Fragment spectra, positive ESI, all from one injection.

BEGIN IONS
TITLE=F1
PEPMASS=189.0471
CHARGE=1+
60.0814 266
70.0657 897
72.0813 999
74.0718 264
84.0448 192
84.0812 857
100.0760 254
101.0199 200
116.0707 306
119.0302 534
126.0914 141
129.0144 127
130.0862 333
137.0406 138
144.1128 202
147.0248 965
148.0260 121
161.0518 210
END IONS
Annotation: Neutral losses: CO to 161.0518. Fragments with one fitting formula: 116.0707 C5H10NO2+. Formula: undetermined. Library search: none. Eluted at 0.3 min.

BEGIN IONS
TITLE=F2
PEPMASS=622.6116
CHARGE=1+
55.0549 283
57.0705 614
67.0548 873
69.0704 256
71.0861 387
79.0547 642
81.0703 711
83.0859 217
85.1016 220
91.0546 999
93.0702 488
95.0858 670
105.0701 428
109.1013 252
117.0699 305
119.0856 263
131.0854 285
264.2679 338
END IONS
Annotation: Ion C40H80NO3+, likely [M+H]+ of C40H79NO3; structure open. Estimated probability 0.89. Eluted at 3.7 min.
Annotated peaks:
  55.0549 = C4H7+
  57.0705 = C4H9+
  67.0548 = C5H7+
  69.0704 = C5H9+
  71.0861 = C5H11+
  79.0547 = C6H7+
  81.0703 = C6H9+
  83.0859 = C6H11+
  85.1016 = C6H13+
  91.0546 = C7H7+
  93.0702 = C7H9+
  95.0858 = C7H11+
  105.0701 = C8H9+
  109.1013 = C8H13+
  117.0699 = C9H9+
  119.0856 = C9H11+
  131.0854 = C10H11+
  264.2679 = C18H34N+

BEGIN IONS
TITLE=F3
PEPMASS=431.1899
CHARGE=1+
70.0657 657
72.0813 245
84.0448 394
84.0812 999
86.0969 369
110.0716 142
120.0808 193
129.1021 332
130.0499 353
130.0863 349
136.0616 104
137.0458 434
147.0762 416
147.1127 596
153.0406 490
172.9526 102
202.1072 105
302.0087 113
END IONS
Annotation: Fragments with one fitting formula: 147.1127 C6H15N2O2+, 147.0762 C5H11N2O3+, 130.0499 C5H8NO3+, 120.0808 C8H10N+, 86.0969 C5H12N+, 84.0812 C5H10N+, 84.0448 C4H6NO+, 72.0813 C4H10N+, 70.0657 C4H8N+. Possible markers: 120.0808 (phenylalanine immonium), 86.0969 (leucine or isoleucine immonium), 84.0812 (lysine or pipecolate immonium). Formula: undetermined. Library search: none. Eluted at 0.5 min.

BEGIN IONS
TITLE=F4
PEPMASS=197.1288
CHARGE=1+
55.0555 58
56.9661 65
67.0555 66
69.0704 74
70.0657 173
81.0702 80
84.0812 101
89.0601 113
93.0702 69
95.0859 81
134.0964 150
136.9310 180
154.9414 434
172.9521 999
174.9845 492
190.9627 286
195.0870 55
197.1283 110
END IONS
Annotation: Ion formula probably C10H17N2O2+. May be an in-source fragment. Much of the strong signal is not assigned to this ion. Eluted at 1.3 min.

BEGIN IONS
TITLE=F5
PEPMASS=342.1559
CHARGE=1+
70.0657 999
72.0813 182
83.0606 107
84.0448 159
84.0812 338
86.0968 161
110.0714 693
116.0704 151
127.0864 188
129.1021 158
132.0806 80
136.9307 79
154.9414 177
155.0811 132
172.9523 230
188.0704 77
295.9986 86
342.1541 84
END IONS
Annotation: Ion formula probably C17H20N5O3+. Estimated probability 0.54. Eluted at 0.8 min.
Annotated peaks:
  70.0657 = C4H8N+
  72.0813 = C4H10N+
  83.0606 = C4H7N2+
  84.0448 = C4H6NO+
  84.0812 = C5H10N+
  86.0968 = C5H12N+
  110.0714 = C5H8N3+
  116.0704 = C5H10NO2+
  127.0864 = C6H11N2O+
  129.1021 = C6H13N2O+
  132.0806 = C9H10N+
  155.0811 = C7H11N2O2+
  188.0704 = C11H10NO2+
  342.1541 = C17H20N5O3+ precursor

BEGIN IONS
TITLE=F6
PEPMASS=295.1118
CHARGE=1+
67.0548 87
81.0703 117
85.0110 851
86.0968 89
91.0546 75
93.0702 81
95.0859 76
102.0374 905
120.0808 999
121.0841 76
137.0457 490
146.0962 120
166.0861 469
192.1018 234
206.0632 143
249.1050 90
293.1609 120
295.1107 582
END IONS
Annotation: Ion formula probably C14H19N2O3S+. The call may need more than this one scan. Estimated probability 0.56. Eluted at 2.4 min.
Annotated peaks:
  67.0548 = C5H7+
  81.0703 = C6H9+
  85.0110 = C4H5S+
  86.0968 = C5H12N+
  91.0546 = C7H7+
  93.0702 = C7H9+
  95.0859 = C7H11+
  102.0374 = C4H8NS+
  120.0808 = C8H10N+
  146.0962 = C10H12N+
  166.0861 = C9H12NO2+
  192.1018 = C11H14NO2+
  206.0632 = C11H12NOS+
  249.1050 = C13H17N2OS+
  295.1107 = C14H19N2O3S+ precursor

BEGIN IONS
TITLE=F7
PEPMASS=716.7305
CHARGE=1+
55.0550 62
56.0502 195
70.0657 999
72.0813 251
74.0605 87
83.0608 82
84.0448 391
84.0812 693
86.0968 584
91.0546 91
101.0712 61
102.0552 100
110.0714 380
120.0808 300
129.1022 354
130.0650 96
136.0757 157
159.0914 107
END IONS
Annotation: Fragments with one fitting formula: 159.0914 C10H11N2+, 130.0650 C9H8N+, 120.0808 C8H10N+, 102.0552 C4H8NO2+, 101.0712 C4H9N2O+, 91.0546 C7H7+, 86.0968 C5H12N+, 84.0812 C5H10N+, 84.0448 C4H6NO+, 83.0608 C4H7N2+, 74.0605 C3H8NO+, 72.0813 C4H10N+, 70.0657 C4H8N+, 56.0502 C3H6N+, 55.0550 C4H7+. Possible markers: 120.0808 (phenylalanine immonium), 86.0968 (leucine or isoleucine immonium), 84.0812 (lysine or pipecolate immonium). Candidate ion formulas, none certain: C48H94NO2+, score 0.37. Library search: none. Eluted at 2.5 min.

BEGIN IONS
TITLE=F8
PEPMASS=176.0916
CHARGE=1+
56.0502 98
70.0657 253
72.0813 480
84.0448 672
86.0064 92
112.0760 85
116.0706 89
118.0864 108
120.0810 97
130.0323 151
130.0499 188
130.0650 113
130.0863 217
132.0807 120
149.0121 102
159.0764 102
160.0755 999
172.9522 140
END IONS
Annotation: Ion C7H14NO4+, likely [M+H]+ of C7H13NO4; structure open. Class: Carboxylic acids and derivatives. Estimated probability 0.94. Eluted at 0.5 min.
Annotated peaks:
  56.0502 = C3H6N+
  70.0657 = C4H8N+
  72.0813 = C4H10N+
  84.0448 = C4H6NO+
  112.0760 = C6H10NO+
  116.0706 = C5H10NO2+
  118.0864 = C5H12NO2+
  130.0499 = C5H8NO3+
  130.0863 = C6H12NO2+
Possible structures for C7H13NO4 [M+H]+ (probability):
  Poly(gamma-ethyl L-glutamate), CCOC(=O)CCC(N)C(=O)O, p=0.13
  not listed, p=0.87

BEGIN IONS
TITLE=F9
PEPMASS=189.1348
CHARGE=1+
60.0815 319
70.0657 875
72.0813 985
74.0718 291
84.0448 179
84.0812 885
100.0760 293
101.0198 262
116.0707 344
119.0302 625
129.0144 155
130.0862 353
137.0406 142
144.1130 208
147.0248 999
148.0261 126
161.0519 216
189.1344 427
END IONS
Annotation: The ion is C7H17N4O2+. Estimated probability 0.99. Eluted at 0.3 min.
Annotated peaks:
  60.0815 = C3H10N+
  70.0657 = C4H8N+
  72.0813 = C4H10N+
  84.0448 = C4H6NO+
  84.0812 = C5H10N+
  100.0760 = C5H10NO+
  116.0707 = C5H10NO2+
  130.0862 = C6H12NO2+
  144.1130 = C6H14N3O+
  189.1344 = C7H17N4O2+ precursor

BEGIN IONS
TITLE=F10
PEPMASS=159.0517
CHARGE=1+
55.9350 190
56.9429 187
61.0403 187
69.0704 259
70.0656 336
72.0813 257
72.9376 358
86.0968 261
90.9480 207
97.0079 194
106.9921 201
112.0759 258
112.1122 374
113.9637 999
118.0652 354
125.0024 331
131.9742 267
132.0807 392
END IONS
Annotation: Formula: undetermined. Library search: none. Eluted at 0.7 min.

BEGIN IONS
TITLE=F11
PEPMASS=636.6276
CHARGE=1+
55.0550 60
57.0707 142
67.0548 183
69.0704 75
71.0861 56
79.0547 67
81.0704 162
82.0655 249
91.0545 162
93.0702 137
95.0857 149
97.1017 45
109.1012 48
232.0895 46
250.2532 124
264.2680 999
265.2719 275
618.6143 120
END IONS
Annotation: Tentatively the lipid Cer 41:1;O2 (C41H81NO3, [M+H]+). Estimated probability 0.60. Eluted at 4.5 min.
Annotated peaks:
  55.0550 = C4H7+
  57.0707 = C4H9+
  67.0548 = C5H7+
  69.0704 = C5H9+
  71.0861 = C5H11+
  79.0547 = C6H7+
  81.0704 = C6H9+
  82.0655 = C5H8N+
  91.0545 = C7H7+
  93.0702 = C7H9+
  95.0857 = C7H11+
  97.1017 = C7H13+
  109.1012 = C8H13+
  250.2532 = C17H32N+
  264.2680 = C18H34N+

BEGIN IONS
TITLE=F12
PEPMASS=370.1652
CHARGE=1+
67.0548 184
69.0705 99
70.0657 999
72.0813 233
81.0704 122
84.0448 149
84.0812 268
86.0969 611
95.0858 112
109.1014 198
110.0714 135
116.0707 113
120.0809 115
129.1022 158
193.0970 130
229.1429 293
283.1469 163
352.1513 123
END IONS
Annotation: Fragments with one fitting formula: 120.0809 C8H10N+, 116.0707 C5H10NO2+, 109.1014 C8H13+, 95.0858 C7H11+, 86.0969 C5H12N+, 84.0812 C5H10N+, 84.0448 C4H6NO+, 81.0704 C6H9+, 72.0813 C4H10N+, 70.0657 C4H8N+, 69.0705 C5H9+, 67.0548 C5H7+. Possible markers: 86.0969 (leucine or isoleucine immonium), 84.0812 (lysine or pipecolate immonium), 70.0657 (proline immonium). Formula: undetermined. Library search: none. Eluted at 2.3 min.

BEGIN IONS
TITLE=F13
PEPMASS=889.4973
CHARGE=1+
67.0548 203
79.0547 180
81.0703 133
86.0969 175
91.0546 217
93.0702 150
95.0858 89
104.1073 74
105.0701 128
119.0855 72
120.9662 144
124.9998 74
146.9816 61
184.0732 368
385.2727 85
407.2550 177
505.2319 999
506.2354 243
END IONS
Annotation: Fragments with one fitting formula: 119.0855 C9H11+, 105.0701 C8H9+, 104.1073 C5H14NO+, 95.0858 C7H11+, 93.0702 C7H9+, 91.0546 C7H7+, 86.0969 C5H12N+, 81.0703 C6H9+, 79.0547 C6H7+, 67.0548 C5H7+. Possible markers: 91.0546 (benzyl or tropylium). Formula: undetermined. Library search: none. Eluted at 5.6 min.

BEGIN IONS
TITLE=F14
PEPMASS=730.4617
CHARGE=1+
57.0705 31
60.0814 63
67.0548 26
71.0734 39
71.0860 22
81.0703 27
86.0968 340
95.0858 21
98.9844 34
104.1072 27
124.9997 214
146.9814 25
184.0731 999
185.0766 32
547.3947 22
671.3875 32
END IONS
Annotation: Likely the lipid PC 30:4;O2 (C38H69NO10P, [M]+). Estimated probability 0.85. Eluted at 3.3 min.
Annotated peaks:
  60.0814 = C3H10N+
  86.0968 = C5H12N+
  124.9997 = C2H6O4P+
  184.0731 = C5H15NO4P+

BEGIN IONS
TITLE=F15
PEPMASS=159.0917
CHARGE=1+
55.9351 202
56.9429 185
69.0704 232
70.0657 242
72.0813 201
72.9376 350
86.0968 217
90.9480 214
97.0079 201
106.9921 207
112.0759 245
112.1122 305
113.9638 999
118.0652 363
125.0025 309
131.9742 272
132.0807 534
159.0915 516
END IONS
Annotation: Ion formula probably C10H11N2+. A better scan would help confirm this. Much of the strong signal is not assigned to this ion. Eluted at 0.7 min.

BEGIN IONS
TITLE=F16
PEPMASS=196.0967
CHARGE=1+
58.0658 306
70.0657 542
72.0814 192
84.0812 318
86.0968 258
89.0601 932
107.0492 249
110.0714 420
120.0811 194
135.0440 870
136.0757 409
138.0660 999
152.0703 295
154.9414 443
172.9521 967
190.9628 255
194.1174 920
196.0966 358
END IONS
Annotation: The ion is C10H14NO3+. A better scan would help confirm this. Estimated probability 0.97. Eluted at 0.5 min.
Annotated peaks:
  58.0658 = C3H8N+
  70.0657 = C4H8N+
  72.0814 = C4H10N+
  84.0812 = C5H10N+
  89.0601 = C4H9O2+
  107.0492 = C7H7O+
  120.0811 = C8H10N+
  135.0440 = C8H7O2+
  136.0757 = C8H10NO+
  152.0703 = C8H10NO2+
  196.0966 = C10H14NO3+ precursor
Possible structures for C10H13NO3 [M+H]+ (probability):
  N-Acetyldopamine, CC(=O)NCCc1ccc(O)c(O)c1, p=0.18
  not listed, p=0.82

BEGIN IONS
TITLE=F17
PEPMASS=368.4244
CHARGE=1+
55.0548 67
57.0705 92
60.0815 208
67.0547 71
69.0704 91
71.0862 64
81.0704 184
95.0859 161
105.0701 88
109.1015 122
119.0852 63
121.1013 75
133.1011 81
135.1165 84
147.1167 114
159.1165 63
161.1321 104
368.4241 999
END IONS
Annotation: Ion formula probably C25H54N+. Eluted at 3.8 min.

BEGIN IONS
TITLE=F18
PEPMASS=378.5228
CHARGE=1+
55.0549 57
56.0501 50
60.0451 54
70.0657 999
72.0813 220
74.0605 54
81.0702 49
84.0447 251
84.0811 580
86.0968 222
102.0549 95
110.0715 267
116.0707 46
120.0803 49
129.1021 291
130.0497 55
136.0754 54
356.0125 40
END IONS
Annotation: Fragments with one fitting formula: 130.0497 C5H8NO3+, 102.0549 C4H8NO2+, 86.0968 C5H12N+, 84.0811 C5H10N+, 84.0447 C4H6NO+, 74.0605 C3H8NO+, 72.0813 C4H10N+, 70.0657 C4H8N+, 60.0451 C2H6NO+, 56.0501 C3H6N+, 55.0549 C4H7+. Possible markers: 86.0968 (leucine or isoleucine immonium), 84.0811 (lysine or pipecolate immonium), 84.0447 (glutamate or glutamine fragment). Formula: undetermined. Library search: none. Eluted at 1.4 min.

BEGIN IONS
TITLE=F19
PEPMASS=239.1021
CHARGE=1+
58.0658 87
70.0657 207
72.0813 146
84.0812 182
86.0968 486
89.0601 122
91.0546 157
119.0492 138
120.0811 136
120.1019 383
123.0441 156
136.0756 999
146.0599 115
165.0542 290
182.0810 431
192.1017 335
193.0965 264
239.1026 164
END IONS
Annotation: [M+H]+ of C11H14N2O4; probably Gly-Tyr, NCC(=O)NC(Cc1ccc(O)cc1)C(=O)O or a near isomer. Estimated probability 0.86. Eluted at 0.5 min.
Annotated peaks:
  58.0658 = C3H8N+
  70.0657 = C4H8N+
  72.0813 = C4H10N+
  84.0812 = C5H10N+
  86.0968 = C5H12N+
  89.0601 = C4H9O2+
  91.0546 = C7H7+
  119.0492 = C8H7O+
  120.0811 = C8H10N+
  123.0441 = C7H7O2+
  136.0756 = C8H10NO+
  146.0599 = C9H8NO+
  165.0542 = C9H9O3+
  182.0810 = C9H12NO3+
  193.0965 = C10H13N2O2+
  239.1026 = C11H15N2O4+ precursor
Possible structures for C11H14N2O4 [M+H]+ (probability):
  Gly-Tyr, NCC(=O)NC(Cc1ccc(O)cc1)C(=O)O, p=0.86
  not listed, p=0.14

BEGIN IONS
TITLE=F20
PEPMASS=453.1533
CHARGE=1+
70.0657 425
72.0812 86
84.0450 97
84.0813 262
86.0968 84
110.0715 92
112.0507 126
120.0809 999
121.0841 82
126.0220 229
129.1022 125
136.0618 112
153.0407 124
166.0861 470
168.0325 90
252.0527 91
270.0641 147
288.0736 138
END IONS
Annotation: Fragments with one fitting formula: 120.0809 C8H10N+, 86.0968 C5H12N+, 84.0813 C5H10N+, 84.0450 C4H6NO+, 72.0812 C4H10N+, 70.0657 C4H8N+. Possible markers: 120.0809 (phenylalanine immonium), 84.0813 (lysine or pipecolate immonium), 70.0657 (proline immonium). Formula: undetermined. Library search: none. Eluted at 0.6 min.

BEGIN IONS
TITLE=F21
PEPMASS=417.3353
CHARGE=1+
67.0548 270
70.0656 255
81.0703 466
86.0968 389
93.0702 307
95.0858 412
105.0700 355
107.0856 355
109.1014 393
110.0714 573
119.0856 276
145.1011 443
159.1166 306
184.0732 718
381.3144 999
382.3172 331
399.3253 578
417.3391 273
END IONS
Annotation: Neutral losses: H2O to 399.3253, 2 H2O to 381.3144. Fragments with one fitting formula: 159.1166 C12H15+, 145.1011 C11H13+, 119.0856 C9H11+, 109.1014 C8H13+, 107.0856 C8H11+, 105.0700 C8H9+, 95.0858 C7H11+, 93.0702 C7H9+, 86.0968 C5H12N+, 81.0703 C6H9+, 70.0656 C4H8N+, 67.0548 C5H7+. Possible markers: 70.0656 (proline immonium). Formula: undetermined. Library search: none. Eluted at 2.7 min.

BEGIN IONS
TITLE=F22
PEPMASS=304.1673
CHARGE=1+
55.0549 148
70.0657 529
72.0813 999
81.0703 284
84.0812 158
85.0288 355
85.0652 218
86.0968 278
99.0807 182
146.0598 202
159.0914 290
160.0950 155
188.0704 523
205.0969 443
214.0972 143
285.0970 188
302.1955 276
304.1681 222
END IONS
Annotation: Ion formula probably C16H22N3O3+. A better scan would help confirm this. Estimated probability 0.68. Eluted at 2.2 min.
Annotated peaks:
  55.0549 = C4H7+
  70.0657 = C4H8N+
  72.0813 = C4H10N+
  81.0703 = C6H9+
  84.0812 = C5H10N+
  85.0288 = C4H5O2+
  85.0652 = C5H9O+
  86.0968 = C5H12N+
  99.0807 = C6H11O+
  146.0598 = C9H8NO+
  159.0914 = C10H11N2+
  188.0704 = C11H10NO2+
  205.0969 = C11H13N2O2+
  214.0972 = C12H12N3O+
  304.1681 = C16H22N3O3+ precursor

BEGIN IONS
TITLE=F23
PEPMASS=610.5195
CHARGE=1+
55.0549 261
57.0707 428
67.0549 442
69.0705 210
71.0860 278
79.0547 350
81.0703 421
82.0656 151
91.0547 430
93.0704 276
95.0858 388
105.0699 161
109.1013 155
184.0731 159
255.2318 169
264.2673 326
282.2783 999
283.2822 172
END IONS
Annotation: Candidate ion formulas, none certain: C40H68NO3+, score 0.70. If C40H68NO3+: fragment formulas: 282.2783 C18H36NO+, 255.2318 C16H31O2+, 109.1013 C8H13+, 105.0699 C8H9+, 95.0858 C7H11+, 93.0704 C7H9+, 91.0547 C7H7+, 81.0703 C6H9+, 79.0547 C6H7+, 71.0860 C5H11+, 69.0705 C5H9+, 67.0549 C5H7+, 57.0707 C4H9+, 55.0549 C4H7+. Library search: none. Eluted at 3.8 min.

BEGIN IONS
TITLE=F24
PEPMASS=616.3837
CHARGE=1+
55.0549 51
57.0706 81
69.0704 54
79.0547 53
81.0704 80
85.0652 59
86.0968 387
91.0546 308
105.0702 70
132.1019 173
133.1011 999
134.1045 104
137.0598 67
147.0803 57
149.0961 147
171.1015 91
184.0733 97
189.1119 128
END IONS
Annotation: Candidate ion formulas, none certain: C35H54NO8+, score 0.50. If C35H54NO8+: fragment formulas: 189.1119 C9H17O4+, 171.1015 C9H15O3+, 149.0961 C10H13O+, 147.0803 C10H11O+, 137.0598 C8H9O2+, 133.1011 C10H13+, 132.1019 C6H14NO2+, 105.0702 C8H9+, 91.0546 C7H7+, 86.0968 C5H12N+, 85.0652 C5H9O+, 81.0704 C6H9+, 79.0547 C6H7+, 69.0704 C5H9+, 57.0706 C4H9+, 55.0549 C4H7+. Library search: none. Eluted at 3.2 min.

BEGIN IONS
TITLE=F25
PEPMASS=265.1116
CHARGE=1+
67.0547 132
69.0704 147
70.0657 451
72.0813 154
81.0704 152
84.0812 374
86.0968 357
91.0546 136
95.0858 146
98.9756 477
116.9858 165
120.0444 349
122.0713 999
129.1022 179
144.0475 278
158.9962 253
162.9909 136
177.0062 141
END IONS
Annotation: Ion formula probably C12H17N4OS+. Estimated probability 0.77. Eluted at 0.9 min.
Annotated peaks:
  67.0547 = C5H7+
  69.0704 = C5H9+
  70.0657 = C4H8N+
  72.0813 = C4H10N+
  81.0704 = C6H9+
  84.0812 = C5H10N+
  86.0968 = C5H12N+
  91.0546 = C7H7+
  95.0858 = C7H11+
  120.0444 = C7H6NO+
  122.0713 = C6H8N3+
  129.1022 = C6H13N2O+
  144.0475 = C6H10NOS+

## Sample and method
Source: Mus musculus
Acquired on: Q Exactive Plus
Preparation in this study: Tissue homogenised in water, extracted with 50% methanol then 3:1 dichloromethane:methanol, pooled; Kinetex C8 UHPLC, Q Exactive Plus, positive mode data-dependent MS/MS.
Treatment: infected, vehicle (water)
Method: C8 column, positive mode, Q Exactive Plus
Strain: C3H/HeJ
Health: acute Chagas disease
Time: 17 days after infection
Material: liver
Title: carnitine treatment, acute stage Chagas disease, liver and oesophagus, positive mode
Tags: Chagas disease, treatment, carnitine, benznidazole, liver, oesophagus
MassIVE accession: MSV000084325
